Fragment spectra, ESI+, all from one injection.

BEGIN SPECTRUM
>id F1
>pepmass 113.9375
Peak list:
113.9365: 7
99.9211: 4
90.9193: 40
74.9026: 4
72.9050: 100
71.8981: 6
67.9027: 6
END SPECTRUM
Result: Likely inorganic or metal-containing ion. A better scan would help confirm this. Retention 12.5 min.

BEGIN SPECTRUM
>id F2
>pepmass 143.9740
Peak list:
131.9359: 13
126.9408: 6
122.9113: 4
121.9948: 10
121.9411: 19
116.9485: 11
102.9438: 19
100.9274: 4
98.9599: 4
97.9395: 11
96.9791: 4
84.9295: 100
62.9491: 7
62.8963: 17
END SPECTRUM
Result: Likely inorganic or metal-containing ion. Retention 12.4 min.

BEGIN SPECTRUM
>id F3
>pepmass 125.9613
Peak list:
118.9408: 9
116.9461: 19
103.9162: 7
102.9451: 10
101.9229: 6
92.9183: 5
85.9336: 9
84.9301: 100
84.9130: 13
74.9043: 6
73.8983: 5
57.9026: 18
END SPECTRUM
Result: Likely inorganic or metal-containing ion. A better scan would help confirm this. Retention 12.3 min.

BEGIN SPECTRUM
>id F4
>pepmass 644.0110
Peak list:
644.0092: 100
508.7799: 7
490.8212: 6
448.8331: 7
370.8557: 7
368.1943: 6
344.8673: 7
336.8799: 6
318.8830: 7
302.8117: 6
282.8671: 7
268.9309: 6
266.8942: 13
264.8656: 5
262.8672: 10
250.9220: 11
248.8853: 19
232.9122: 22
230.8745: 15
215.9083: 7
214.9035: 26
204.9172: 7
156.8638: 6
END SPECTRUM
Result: Likely inorganic or metal-containing ion. A better scan would help confirm this. Retention 12.4 min.

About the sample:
Organism listed for the study: Rivulariaceae
MS platform: maXis
Run details: method: C18 reversed phase LC-MS/MS, maXis Q-TOF, ESI
Project: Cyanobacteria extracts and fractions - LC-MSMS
